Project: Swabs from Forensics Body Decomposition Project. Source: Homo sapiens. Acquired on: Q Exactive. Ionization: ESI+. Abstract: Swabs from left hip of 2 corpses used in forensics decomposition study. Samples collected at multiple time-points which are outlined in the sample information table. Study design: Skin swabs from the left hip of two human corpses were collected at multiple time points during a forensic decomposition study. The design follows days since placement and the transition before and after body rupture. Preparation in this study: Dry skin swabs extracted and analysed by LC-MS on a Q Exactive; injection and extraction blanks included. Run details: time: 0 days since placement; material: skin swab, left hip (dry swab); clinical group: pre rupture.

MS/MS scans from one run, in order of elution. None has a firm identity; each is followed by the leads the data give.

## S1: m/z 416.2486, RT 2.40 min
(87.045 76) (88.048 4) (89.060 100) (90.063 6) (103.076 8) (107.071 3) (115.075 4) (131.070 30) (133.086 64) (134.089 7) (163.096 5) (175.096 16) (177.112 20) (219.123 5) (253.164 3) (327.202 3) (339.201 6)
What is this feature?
Likely formula C17H34O10 ([M+NH4]+, ion C17H38NO10+).
Peak formulas, by exact mass: 87.045: C4H7O2+ | 89.060: C4H9O2+ | 103.076: C5H11O2+ | 131.070: C6H11O3+ | 163.096: C7H15O4+ | 175.096: C8H15O4+ | 219.123: C10H19O5+ | 339.201: C15H31O8+ loss of C2H7NO2
Structure candidates for C17H34O10 [M+NH4]+, most likely first: COC(=O)COCCOCCOCCOCCOCCOCCOCCO, p=0.23 | O=C(O)CCOCCOCCOCCOCCOCCOCCOCCO, p=0.20 | something else, p=0.57

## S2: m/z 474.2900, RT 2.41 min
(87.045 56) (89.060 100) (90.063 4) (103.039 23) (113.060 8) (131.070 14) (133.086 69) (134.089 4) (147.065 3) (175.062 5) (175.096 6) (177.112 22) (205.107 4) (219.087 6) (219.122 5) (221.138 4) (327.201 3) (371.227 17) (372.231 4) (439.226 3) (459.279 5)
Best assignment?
Likely formula C20H40O11 ([M+NH4]+, ion C20H44NO11+).
Peak formulas, by exact mass: 87.045: C4H7O2+ | 89.060: C4H9O2+ | 103.039: C4H7O3+ | 113.060: C6H9O2+ | 131.070: C6H11O3+ | 175.096: C8H15O4+ | 219.087: C9H15O6+ | 219.122: C10H19O5+ | 371.227: C16H35O9+
Structure candidates for C20H40O11 [M+NH4]+, most likely first: O=C(O)CCCOCCOCCOCCOCCOCCOCCOCCOCCO (in silico), p=0.07 | COC(=O)CCOCCOCCOCCOCCOCCOCCOCCOCCO, p=0.06 | something else, p=0.87

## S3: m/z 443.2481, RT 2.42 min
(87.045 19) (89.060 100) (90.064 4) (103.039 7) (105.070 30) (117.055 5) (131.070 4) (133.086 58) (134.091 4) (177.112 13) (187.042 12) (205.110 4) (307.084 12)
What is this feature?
Ion formula probably C19H39O11+.
Peak formulas, by exact mass: 87.045: C4H7O2+ | 89.060: C4H9O2+ | 103.039: C4H7O3+ | 105.070: C8H9+ | 117.055: C5H9O3+
Structure candidates for C19H38O11 [M+H]+, most likely first: O=C(O)CCOCCOCCOCCOCCOCCOCCOCCOCCO, p=0.22 | COC(=O)COCCOCCOCCOCCOCCOCCOCCOCCO, p=0.09 | something else, p=0.69

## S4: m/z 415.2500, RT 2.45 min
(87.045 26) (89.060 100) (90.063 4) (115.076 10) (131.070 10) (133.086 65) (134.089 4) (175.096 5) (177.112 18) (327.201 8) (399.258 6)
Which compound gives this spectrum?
Tentative formulas, best first: C22H39O5S+, score 0.45. Fragments with one fitting formula: 115.076 C6H11O2+, 89.060 C4H9O2+, 87.045 C4H7O2+. Possible markers: 89.060 (polyethylene glycol unit).

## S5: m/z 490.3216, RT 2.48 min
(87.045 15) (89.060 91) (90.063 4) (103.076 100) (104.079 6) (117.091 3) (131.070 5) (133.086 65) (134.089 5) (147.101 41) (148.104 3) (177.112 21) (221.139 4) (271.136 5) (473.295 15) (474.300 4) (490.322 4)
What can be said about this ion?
Likely COCCOCCOCCOCCOCCOCCOCCOCCOCCOCCO (C21H44O11, [M+NH4]+). Likely class: Organooxygen compounds.
Peak formulas, by exact mass: 87.045: C4H7O2+ | 89.060: C4H9O2+ | 103.076: C5H11O2+ | 131.070: C6H11O3+ | 147.101: C7H15O3+ | 473.295: C21H45O11+ loss of NH3 | 490.322: precursor
Structure candidates for C21H44O11 [M+NH4]+, most likely first: COCCOCCOCCOCCOCCOCCOCCOCCOCCOCCO, p=0.75 | something else, p=0.25

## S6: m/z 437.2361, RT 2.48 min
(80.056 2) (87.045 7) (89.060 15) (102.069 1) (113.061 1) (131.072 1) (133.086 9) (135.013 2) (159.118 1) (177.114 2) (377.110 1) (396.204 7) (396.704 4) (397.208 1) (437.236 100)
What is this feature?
[M+Na]+ of C18H38O10; a weak lead is Nonaethylene glycol, OCCOCCOCCOCCOCCOCCOCCOCCOCCO or something close to it.
Peak formulas, by exact mass: 89.060: C4H9O2+ | 437.236: precursor
Structure candidates for C18H38O10 [M+Na]+, most likely first: Nonaethylene glycol, OCCOCCOCCOCCOCCOCCOCCOCCOCCO, p=0.39 | something else, p=0.61

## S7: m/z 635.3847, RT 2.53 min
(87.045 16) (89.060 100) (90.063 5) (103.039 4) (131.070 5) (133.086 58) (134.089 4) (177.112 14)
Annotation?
Likely HO-PEG14-OH, OCCOCCOCCOCCOCCOCCOCCOCCOCCOCCOCCOCCOCCOCCO (C28H58O15, [M+H]+). Likely class: Organooxygen compounds.
Peak formulas, by exact mass: 87.045: C4H7O2+ | 89.060: C4H9O2+ | 103.039: C4H7O3+ | 131.070: C6H11O3+
Structure candidates for C28H58O15 [M+H]+, most likely first: HO-PEG14-OH, OCCOCCOCCOCCOCCOCCOCCOCCOCCOCCOCCOCCOCCOCCO, p=0.83 | something else, p=0.17

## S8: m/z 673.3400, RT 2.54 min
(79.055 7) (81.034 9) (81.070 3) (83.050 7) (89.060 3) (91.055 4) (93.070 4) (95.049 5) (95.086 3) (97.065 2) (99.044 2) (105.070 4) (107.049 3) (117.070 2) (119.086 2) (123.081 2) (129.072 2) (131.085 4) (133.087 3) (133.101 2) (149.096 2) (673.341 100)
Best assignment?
Likely HO-PEG14-OH, OCCOCCOCCOCCOCCOCCOCCOCCOCCOCCOCCOCCOCCOCCO (C28H58O15, [M+K]+). This ion alone may not settle the call.
Peak formulas, by exact mass: 79.055: C6H7+ | 81.034: C5H5O+ | 81.070: C6H9+ | 83.050: C5H7O+ | 89.060: C4H9O2+ | 91.055: C7H7+ | 93.070: C7H9+ | 95.049: C6H7O+ | 95.086: C7H11+ | 97.065: C6H9O+ | 99.044: C5H7O2+ | 105.070: C8H9+ | 107.049: C7H7O+ | 117.070: C9H9+ | 119.086: C9H11+ | 123.081: C8H11O+ | 131.085: C10H11+ | 149.096: C10H13O+ | 673.341: precursor

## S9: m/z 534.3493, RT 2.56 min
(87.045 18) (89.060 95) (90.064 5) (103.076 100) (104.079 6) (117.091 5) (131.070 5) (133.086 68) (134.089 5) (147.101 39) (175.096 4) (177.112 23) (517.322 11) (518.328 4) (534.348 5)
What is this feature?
Likely COCCOCCOCCOCCOCCOCCOCCOCCOCCOCCOCCO (C23H48O12, [M+NH4]+). Likely class: Organooxygen compounds.
Peak formulas, by exact mass: 87.045: C4H7O2+ | 89.060: C4H9O2+ | 103.076: C5H11O2+ | 117.091: C6H13O2+ | 131.070: C6H11O3+ | 147.101: C7H15O3+ | 517.322: C23H49O12+ loss of NH3 | 534.348: precursor
Structure candidates for C23H48O12 [M+NH4]+, most likely first: COCCOCCOCCOCCOCCOCCOCCOCCOCCOCCOCCO, p=0.77 | something else, p=0.23

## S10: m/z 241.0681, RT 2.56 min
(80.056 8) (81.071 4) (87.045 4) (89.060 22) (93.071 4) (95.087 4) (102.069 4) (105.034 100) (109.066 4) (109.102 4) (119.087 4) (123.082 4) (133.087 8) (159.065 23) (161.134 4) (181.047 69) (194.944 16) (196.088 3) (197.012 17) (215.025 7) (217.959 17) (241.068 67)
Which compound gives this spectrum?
Tentatively triacetin, CC(=O)OCC(COC(C)=O)OC(C)=O (C9H14O6, [M+Na]+).
Peak formulas, by exact mass: 89.060: C4H9O2+ | 93.071: C7H9+ | 105.034: C7H5O+ | 159.065: C7H11O4+ loss of C2H3NaO2 | 181.047: C7H10NaO4+ loss of C2H4O2 | 241.068: precursor
Structure candidates for C9H14O6 [M+Na]+, most likely first: triacetin, CC(=O)OCC(COC(C)=O)OC(C)=O, p=0.67 | 1,1-diacetyloxypropan-2-yl acetate, CC(=O)OC(C)C(OC(C)=O)OC(C)=O, p=0.05 | something else, p=0.28

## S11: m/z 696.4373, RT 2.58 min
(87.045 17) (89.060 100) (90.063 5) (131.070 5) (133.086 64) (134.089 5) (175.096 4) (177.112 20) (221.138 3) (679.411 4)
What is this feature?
Likely HO-PEG15-OH, OCCOCCOCCOCCOCCOCCOCCOCCOCCOCCOCCOCCOCCOCCOCCO (C30H62O16, [M+NH4]+). Likely class: Organooxygen compounds.
Peak formulas, by exact mass: 87.045: C4H7O2+ | 89.060: C4H9O2+ | 131.070: C6H11O3+
Structure candidates for C30H62O16 [M+NH4]+, most likely first: HO-PEG15-OH, OCCOCCOCCOCCOCCOCCOCCOCCOCCOCCOCCOCCOCCOCCOCCO, p=0.89 | something else, p=0.11

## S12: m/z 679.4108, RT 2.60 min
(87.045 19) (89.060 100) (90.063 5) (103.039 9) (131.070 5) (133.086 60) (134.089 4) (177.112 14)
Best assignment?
Likely HO-PEG15-OH, OCCOCCOCCOCCOCCOCCOCCOCCOCCOCCOCCOCCOCCOCCOCCO (C30H62O16, [M+H]+). Likely class: Organooxygen compounds.
Peak formulas, by exact mass: 87.045: C4H7O2+ | 89.060: C4H9O2+ | 103.039: C4H7O3+ | 131.070: C6H11O3+
Structure candidates for C30H62O16 [M+H]+, most likely first: HO-PEG15-OH, OCCOCCOCCOCCOCCOCCOCCOCCOCCOCCOCCOCCOCCOCCOCCO, p=0.86 | something else, p=0.14

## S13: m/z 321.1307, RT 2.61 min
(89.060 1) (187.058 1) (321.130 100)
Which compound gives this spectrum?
Likely formula C15H22O6 ([M+Na]+, ion C15H22NaO6+). This ion alone may not settle the call.
Peak formulas, by exact mass: 89.060: C4H9O2+ | 187.058: C6H12NaO5+ | 321.130: precursor

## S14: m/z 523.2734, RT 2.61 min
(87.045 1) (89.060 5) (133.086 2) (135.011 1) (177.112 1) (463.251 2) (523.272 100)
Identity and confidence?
Tentative formulas, best first: C28H43O7S+, score 0.25. Fragments with one fitting formula: 89.060 C4H9O2+, 87.045 C4H7O2+. Possible markers: 89.060 (polyethylene glycol unit).

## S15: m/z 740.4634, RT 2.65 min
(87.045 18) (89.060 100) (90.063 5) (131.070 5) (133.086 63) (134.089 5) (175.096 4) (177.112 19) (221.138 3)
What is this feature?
Likely HO-PEG16-OH, OCCOCCOCCOCCOCCOCCOCCOCCOCCOCCOCCOCCOCCOCCOCCOCCO (C32H66O17, [M+NH4]+). Likely class: Organooxygen compounds.
Peak formulas, by exact mass: 87.045: C4H7O2+ | 89.060: C4H9O2+ | 131.070: C6H11O3+
Structure candidates for C32H66O17 [M+NH4]+, most likely first: HO-PEG16-OH, OCCOCCOCCOCCOCCOCCOCCOCCOCCOCCOCCOCCOCCOCCOCCOCCO, p=0.84 | something else, p=0.16

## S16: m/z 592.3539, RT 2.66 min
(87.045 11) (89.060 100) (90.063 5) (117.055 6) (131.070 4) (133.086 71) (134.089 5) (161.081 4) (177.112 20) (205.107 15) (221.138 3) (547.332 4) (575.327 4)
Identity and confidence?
Likely formula C25H50O14 ([M+NH4]+, ion C25H54NO14+). Likely class: Carboxylic acids and derivatives.
Peak formulas, by exact mass: 87.045: C4H7O2+ | 89.060: C4H9O2+ | 117.055: C5H9O3+ | 131.070: C6H11O3+ | 205.107: C9H17O5+ | 547.332: C24H51O13+ loss of CH3NO
Structure candidates for C25H50O14 [M+NH4]+, most likely first: O=C(O)CCOCCOCCOCCOCCOCCOCCOCCOCCOCCOCCOCCO, p=0.13 | O=COCCOCCOCCOCCOCCOCCOCCOCCOCCOCCOCCOCCO (in silico), p=0.12 | COC(=O)COCCOCCOCCOCCOCCOCCOCCOCCOCCOCCOCCO, p=0.09 | something else, p=0.66

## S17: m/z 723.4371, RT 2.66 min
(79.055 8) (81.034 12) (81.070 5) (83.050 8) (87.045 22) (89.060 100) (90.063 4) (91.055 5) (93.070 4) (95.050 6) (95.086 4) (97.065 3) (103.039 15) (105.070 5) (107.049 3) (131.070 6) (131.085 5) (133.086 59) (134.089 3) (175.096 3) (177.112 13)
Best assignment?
Likely HO-PEG16-OH, OCCOCCOCCOCCOCCOCCOCCOCCOCCOCCOCCOCCOCCOCCOCCOCCO (C32H66O17, [M+H]+). Likely class: Organooxygen compounds. This scan alone may not settle the call.
Peak formulas, by exact mass: 79.055: C6H7+ | 81.034: C5H5O+ | 81.070: C6H9+ | 83.050: C5H7O+ | 87.045: C4H7O2+ | 89.060: C4H9O2+ | 91.055: C7H7+ | 95.050: C6H7O+ | 103.039: C4H7O3+ | 105.070: C8H9+ | 131.070: C6H11O3+ | 131.085: C10H11+
Structure candidates for C32H66O17 [M+H]+, most likely first: HO-PEG16-OH, OCCOCCOCCOCCOCCOCCOCCOCCOCCOCCOCCOCCOCCOCCOCCOCCO, p=0.85 | something else, p=0.15

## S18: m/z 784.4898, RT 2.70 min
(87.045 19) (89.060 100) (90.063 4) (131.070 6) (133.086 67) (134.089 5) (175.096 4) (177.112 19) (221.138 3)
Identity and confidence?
Likely HO-PEG17-OH, OCCOCCOCCOCCOCCOCCOCCOCCOCCOCCOCCOCCOCCOCCOCCOCCOCCO (C34H70O18, [M+NH4]+). Likely class: Organooxygen compounds.
Peak formulas, by exact mass: 87.045: C4H7O2+ | 89.060: C4H9O2+ | 131.070: C6H11O3+ | 175.096: C8H15O4+
Structure candidates for C34H70O18 [M+NH4]+, most likely first: HO-PEG17-OH, OCCOCCOCCOCCOCCOCCOCCOCCOCCOCCOCCOCCOCCOCCOCCOCCOCCO, p=0.87 | something else, p=0.13

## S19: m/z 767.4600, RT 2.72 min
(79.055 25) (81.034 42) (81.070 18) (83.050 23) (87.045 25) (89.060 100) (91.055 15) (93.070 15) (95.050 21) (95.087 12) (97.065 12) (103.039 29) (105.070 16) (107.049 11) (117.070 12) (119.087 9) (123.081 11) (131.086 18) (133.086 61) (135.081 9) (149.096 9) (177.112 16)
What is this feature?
Fragments with one fitting formula: 131.086 C10H11+, 117.070 C9H9+, 107.049 C7H7O+, 105.070 C8H9+, 103.039 C4H7O3+, 97.065 C6H9O+, 95.050 C6H7O+, 93.070 C7H9+, 91.055 C7H7+, 89.060 C4H9O2+, 87.045 C4H7O2+, 83.050 C5H7O+, 81.070 C6H9+, 81.034 C5H5O+, 79.055 C6H7+. Possible markers: 91.055 (benzyl or tropylium), 89.060 (polyethylene glycol unit).

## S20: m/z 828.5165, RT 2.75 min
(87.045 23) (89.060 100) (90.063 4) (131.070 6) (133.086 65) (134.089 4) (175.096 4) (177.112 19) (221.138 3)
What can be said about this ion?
Likely OCCOCCOCCOCCOCCOCCOCCOCCOCCOCCOCCOCCOCCOCCOCCOCCOCCOCCO (C36H74O19, [M+NH4]+). Likely class: Organooxygen compounds.
Peak formulas, by exact mass: 87.045: C4H7O2+ | 89.060: C4H9O2+ | 131.070: C6H11O3+ | 175.096: C8H15O4+
Structure candidates for C36H74O19 [M+NH4]+, most likely first: OCCOCCOCCOCCOCCOCCOCCOCCOCCOCCOCCOCCOCCOCCOCCOCCOCCOCCO, p=0.70 | something else, p=0.30

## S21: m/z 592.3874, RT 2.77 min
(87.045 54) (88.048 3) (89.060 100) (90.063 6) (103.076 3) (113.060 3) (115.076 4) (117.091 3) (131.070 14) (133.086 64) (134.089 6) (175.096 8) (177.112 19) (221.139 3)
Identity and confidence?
Likely formula C26H54O13 ([M+NH4]+, ion C26H58NO13+). Likely class: Organooxygen compounds.
Peak formulas, by exact mass: 87.045: C4H7O2+ | 89.060: C4H9O2+ | 115.076: C6H11O2+ | 131.070: C6H11O3+ | 175.096: C8H15O4+
Structure candidates for C26H54O13 [M+NH4]+, most likely first: CCOCCOCCOCCOCCOCCOCCOCCOCCOCCOCCOCCOCCO, p=0.43 | OCCOCCOCCOCCOCCOCCCCOCCOCCOCCOCCOCCOCCO, p=0.05 | something else, p=0.52

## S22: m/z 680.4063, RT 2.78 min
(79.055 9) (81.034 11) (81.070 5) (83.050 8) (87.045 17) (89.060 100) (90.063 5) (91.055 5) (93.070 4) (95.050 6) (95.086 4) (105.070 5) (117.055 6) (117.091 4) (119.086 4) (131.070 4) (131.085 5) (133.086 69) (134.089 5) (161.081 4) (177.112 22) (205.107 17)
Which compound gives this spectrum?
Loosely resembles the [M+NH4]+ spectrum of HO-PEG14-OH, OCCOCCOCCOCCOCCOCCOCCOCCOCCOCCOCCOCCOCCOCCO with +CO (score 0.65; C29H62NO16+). Tentative formulas, best first: C29H62NO16+, score 0.36. Fragments with one fitting formula: 131.085 C10H11+, 117.055 C5H9O3+, 105.070 C8H9+, 95.050 C6H7O+, 91.055 C7H7+, 89.060 C4H9O2+, 87.045 C4H7O2+, 83.050 C5H7O+, 81.034 C5H5O+, 79.055 C6H7+. Possible markers: 89.060 (polyethylene glycol unit).
